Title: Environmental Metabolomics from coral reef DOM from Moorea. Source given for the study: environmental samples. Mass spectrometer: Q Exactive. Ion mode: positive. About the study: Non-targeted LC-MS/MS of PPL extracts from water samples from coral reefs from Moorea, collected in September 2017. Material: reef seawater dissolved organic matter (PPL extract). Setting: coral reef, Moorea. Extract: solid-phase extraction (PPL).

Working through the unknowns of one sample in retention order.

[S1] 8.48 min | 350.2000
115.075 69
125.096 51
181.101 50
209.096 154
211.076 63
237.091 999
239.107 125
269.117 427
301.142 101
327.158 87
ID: Small ions: 125.096 C8H13O+, 115.075 C6H11O2+. No formula scored well. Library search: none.

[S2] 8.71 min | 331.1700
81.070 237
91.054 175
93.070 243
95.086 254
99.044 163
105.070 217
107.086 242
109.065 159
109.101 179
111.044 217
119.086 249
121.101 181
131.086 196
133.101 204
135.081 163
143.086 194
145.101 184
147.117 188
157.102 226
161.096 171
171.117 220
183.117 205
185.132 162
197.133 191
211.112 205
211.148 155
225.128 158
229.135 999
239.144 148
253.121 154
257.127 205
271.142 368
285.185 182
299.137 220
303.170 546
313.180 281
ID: Small ions: 171.117 C13H15+, 157.102 C12H13+, 147.117 C11H15+, 145.101 C11H13+, 143.086 C11H11+, 135.081 C9H11O+, 133.101 C10H13+, 131.086 C10H11+, 121.101 C9H13+, 119.086 C9H11+, 111.044 C6H7O2+, 109.101 C8H13+, 109.065 C7H9O+, 107.086 C8H11+, 105.070 C8H9+, 99.044 C5H7O2+, 95.086 C7H11+, 93.070 C7H9+, 91.054 C7H7+, 81.070 C6H9+. No formula scored well. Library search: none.

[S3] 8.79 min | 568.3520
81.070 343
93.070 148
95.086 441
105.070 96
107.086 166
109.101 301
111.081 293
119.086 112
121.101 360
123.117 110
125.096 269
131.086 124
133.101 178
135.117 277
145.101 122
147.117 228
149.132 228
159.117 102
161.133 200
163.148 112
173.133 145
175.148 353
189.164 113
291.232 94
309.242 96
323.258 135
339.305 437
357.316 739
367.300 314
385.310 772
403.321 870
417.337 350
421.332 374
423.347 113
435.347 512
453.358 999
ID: Small ions: 173.133 C13H17+, 163.148 C12H19+, 161.133 C12H17+, 159.117 C12H15+, 149.132 C11H17+, 147.117 C11H15+, 145.101 C11H13+, 135.117 C10H15+, 133.101 C10H13+, 131.086 C10H11+, 125.096 C8H13O+, 123.117 C9H15+, 121.101 C9H13+, 119.086 C9H11+, 111.081 C7H11O+, 109.101 C8H13+, 107.086 C8H11+, 105.070 C8H9+, 95.086 C7H11+, 93.070 C7H9+, 81.070 C6H9+. Formula candidates: C27H56NO7P2+ 0.20. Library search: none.

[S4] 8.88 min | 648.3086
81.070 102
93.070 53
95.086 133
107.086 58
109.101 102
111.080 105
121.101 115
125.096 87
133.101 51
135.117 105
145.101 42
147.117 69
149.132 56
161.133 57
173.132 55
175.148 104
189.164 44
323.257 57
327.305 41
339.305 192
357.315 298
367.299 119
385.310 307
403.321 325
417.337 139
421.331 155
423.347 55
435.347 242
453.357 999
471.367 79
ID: Small ions: 173.132 C13H17+, 161.133 C12H17+, 149.132 C11H17+, 147.117 C11H15+, 135.117 C10H15+, 133.101 C10H13+, 125.096 C8H13O+, 121.101 C9H13+, 111.080 C7H11O+, 109.101 C8H13+, 107.086 C8H11+, 95.086 C7H11+, 93.070 C7H9+, 81.070 C6H9+. No formula scored well. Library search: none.

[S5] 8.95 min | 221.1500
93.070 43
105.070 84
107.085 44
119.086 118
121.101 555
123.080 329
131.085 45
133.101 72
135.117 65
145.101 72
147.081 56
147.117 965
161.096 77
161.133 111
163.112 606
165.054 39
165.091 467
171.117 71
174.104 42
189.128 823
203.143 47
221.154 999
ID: No formula scored well. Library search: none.

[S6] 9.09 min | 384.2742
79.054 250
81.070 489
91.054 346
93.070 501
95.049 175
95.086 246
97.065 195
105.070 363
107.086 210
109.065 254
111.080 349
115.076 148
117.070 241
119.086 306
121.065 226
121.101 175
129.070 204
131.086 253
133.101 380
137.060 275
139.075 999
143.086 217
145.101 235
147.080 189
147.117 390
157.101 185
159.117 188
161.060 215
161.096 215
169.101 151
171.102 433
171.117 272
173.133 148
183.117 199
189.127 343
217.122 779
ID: Likely formula C21H34O5 ([M+NH4]+, ion C21H38NO5+). Estimated probability 0.88.
Peak assignments: 189.127 C13H17O+ | 183.117 C14H15+ | 173.133 C13H17+ | 171.117 C13H15+ | 171.102 C9H15O3+ | 169.101 C13H13+ | 161.096 C11H13O+ | 161.060 C10H9O2+ | 159.117 C12H15+ | 157.101 C12H13+ | 147.117 C11H15+ | 147.080 C10H11O+ | 145.101 C11H13+ | 143.086 C11H11+ | 139.075 C8H11O2+ | 137.060 C8H9O2+ | 133.101 C10H13+ | 131.086 C10H11+ | 129.070 C10H9+ | 121.101 C9H13+ | 121.065 C8H9O+ | 119.086 C9H11+ | 117.070 C9H9+ | 115.076 C6H11O2+ | 111.080 C7H11O+ | 109.065 C7H9O+ | 107.086 C8H11+ | 105.070 C8H9+ | 97.065 C6H9O+ | 95.086 C7H11+ | 95.049 C6H7O+ | 93.070 C7H9+ | 91.054 C7H7+ | 81.070 C6H9+ | 79.054 C6H7+

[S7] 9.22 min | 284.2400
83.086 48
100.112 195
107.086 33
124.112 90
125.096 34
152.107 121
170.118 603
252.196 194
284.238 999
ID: Small ions: 124.112 C8H14N+, 100.112 C6H14N+, 83.086 C6H11+. No formula scored well. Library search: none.

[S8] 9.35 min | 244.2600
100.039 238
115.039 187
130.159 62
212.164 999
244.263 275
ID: No formula scored well. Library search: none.

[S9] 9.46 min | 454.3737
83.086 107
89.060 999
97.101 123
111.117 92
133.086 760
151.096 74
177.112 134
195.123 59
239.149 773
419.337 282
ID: [M+NH4]+ of C23H48O7; a weak lead is CCCCCCCCCCCOCCOCCOCCOCCOCCOCCO or something close to it. Estimated probability 0.52.
Peak assignments: 419.337 C23H47O6+ (loss of H2O + NH3) | 239.149 C10H23O6+ | 195.123 C8H19O5+ | 177.112 C8H17O4+ | 151.096 C6H15O4+ | 133.086 C6H13O3+ | 111.117 C8H15+ | 97.101 C7H13+ | 89.060 C4H9O2+ | 83.086 C6H11+

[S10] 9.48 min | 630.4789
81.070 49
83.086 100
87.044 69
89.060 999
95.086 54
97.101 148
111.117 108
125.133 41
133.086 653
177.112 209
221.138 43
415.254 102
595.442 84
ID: Likely formula C31H64O11 ([M+NH4]+, ion C31H68NO11+). Estimated probability 0.79.
Peak assignments: 595.442 C31H63O10+ (loss of H2O + NH3) | 415.254 C18H39O10+ | 221.138 C10H21O5+ | 177.112 C8H17O4+ | 133.086 C6H13O3+ | 125.133 C9H17+ | 111.117 C8H15+ | 97.101 C7H13+ | 95.086 C7H11+ | 89.060 C4H9O2+ | 87.044 C4H7O2+ | 83.086 C6H11+ | 81.070 C6H9+
Ranked candidates for C31H64O11 [M+NH4]+: CCCCCCCCCCCOCCOCCOCCOCCOCCOCCOCCOCCOCCOCCO, p=35% | CCCCCC(CCCCC)OCCOCCOCCOCCOCCOCCOCCOCCOCCOCCO, p=7% | none of these, p=58%

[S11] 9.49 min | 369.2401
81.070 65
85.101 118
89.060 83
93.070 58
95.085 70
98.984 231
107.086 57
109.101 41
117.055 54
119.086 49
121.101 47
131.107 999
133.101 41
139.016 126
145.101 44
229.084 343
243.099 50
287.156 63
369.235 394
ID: Tentative composition C19H38KO4+. This ion alone may not settle the call. Estimated probability 0.51.
Peak assignments: 243.099 C10H20KO4+ | 229.084 C9H18KO4+ | 145.101 C11H13+ | 139.016 C5H8KO2+ | 133.101 C10H13+ | 131.107 C7H15O2+ | 121.101 C9H13+ | 119.086 C9H11+ | 117.055 C5H9O3+ | 109.101 C8H13+ | 107.086 C8H11+ | 98.984 C2H4KO2+ | 95.085 C7H11+ | 93.070 C7H9+ | 85.101 C6H13+ | 81.070 C6H9+

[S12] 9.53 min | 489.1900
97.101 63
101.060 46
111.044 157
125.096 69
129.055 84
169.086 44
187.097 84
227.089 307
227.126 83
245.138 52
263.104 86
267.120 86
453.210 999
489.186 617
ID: Small ions: 129.055 C6H9O3+, 125.096 C8H13O+, 111.044 C6H7O2+, 97.101 C7H13+. No formula scored well. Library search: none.

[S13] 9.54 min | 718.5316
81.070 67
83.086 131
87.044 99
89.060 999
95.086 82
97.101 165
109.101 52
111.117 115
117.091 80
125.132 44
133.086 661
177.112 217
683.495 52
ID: Likely formula C35H72O13 ([M+NH4]+, ion C35H76NO13+). This scan alone may not settle the call. Estimated probability 0.84.
Peak assignments: 683.495 C35H71O12+ (loss of H2O + NH3) | 177.112 C8H17O4+ | 133.086 C6H13O3+ | 125.132 C9H17+ | 117.091 C6H13O2+ | 111.117 C8H15+ | 109.101 C8H13+ | 97.101 C7H13+ | 95.086 C7H11+ | 89.060 C4H9O2+ | 87.044 C4H7O2+ | 83.086 C6H11+ | 81.070 C6H9+
Ranked candidates for C35H72O13 [M+NH4]+: CC(O)COC(C)COC(C)COC(C)COC(C)COC(C)COC(C)COC(C)COC(C)COC(C)COC(C)COCCO (in silico), p=10% | CC(CO)OCC(C)OCC(C)OCC(C)OCC(C)OCC(C)OCC(C)OCC(C)OCC(C)OCC(C)OCC(C)OCCO (in silico), p=4% | none of these, p=86%

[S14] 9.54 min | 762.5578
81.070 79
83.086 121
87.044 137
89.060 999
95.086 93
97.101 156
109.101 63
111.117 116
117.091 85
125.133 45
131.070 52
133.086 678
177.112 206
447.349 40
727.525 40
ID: Tentative composition C37H80NO14+. Estimated probability 0.67.
Peak assignments: 177.112 C8H17O4+ | 133.086 C6H13O3+ | 131.070 C6H11O3+ | 125.133 C9H17+ | 117.091 C6H13O2+ | 111.117 C8H15+ | 109.101 C8H13+ | 97.101 C7H13+ | 95.086 C7H11+ | 89.060 C4H9O2+ | 87.044 C4H7O2+ | 83.086 C6H11+ | 81.070 C6H9+

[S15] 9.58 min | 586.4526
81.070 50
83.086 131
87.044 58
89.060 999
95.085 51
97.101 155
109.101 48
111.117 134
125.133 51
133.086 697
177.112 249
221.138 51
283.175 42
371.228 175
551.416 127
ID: [M+NH4]+ of C29H60O10; a weak lead is CCCCCCCCCCCOCCOCCOCCOCCOCCOCCOCCOCCOCCO or something close to it. Estimated probability 0.52.
Peak assignments: 551.416 C29H59O9+ (loss of H2O + NH3) | 371.228 C16H35O9+ | 283.175 C12H27O7+ | 221.138 C10H21O5+ | 177.112 C8H17O4+ | 133.086 C6H13O3+ | 125.133 C9H17+ | 111.117 C8H15+ | 109.101 C8H13+ | 97.101 C7H13+ | 95.085 C7H11+ | 89.060 C4H9O2+ | 87.044 C4H7O2+ | 83.086 C6H11+ | 81.070 C6H9+
Ranked candidates for C29H60O10 [M+NH4]+: CCCCCCCCCCCC(O)COCCOCCOCCOCCOCCOCCOCCOCCO (in silico), p=11% | CCCCCCCCCCCOCCOCCOCCOCCOCCOCCOCCOCCOCCO, p=5% | none of these, p=84%

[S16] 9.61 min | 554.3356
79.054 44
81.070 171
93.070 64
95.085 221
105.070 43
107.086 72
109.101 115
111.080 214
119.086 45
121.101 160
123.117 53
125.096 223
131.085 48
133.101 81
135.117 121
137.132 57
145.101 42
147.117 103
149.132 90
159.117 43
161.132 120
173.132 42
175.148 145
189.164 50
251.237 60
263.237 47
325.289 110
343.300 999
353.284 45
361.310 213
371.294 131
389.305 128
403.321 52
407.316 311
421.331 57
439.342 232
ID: Small ions: 161.132 C12H17+, 149.132 C11H17+, 147.117 C11H15+, 137.132 C10H17+, 135.117 C10H15+, 133.101 C10H13+, 125.096 C8H13O+, 123.117 C9H15+, 121.101 C9H13+, 111.080 C7H11O+, 109.101 C8H13+, 107.086 C8H11+, 95.085 C7H11+, 93.070 C7H9+, 81.070 C6H9+. No formula scored well. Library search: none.
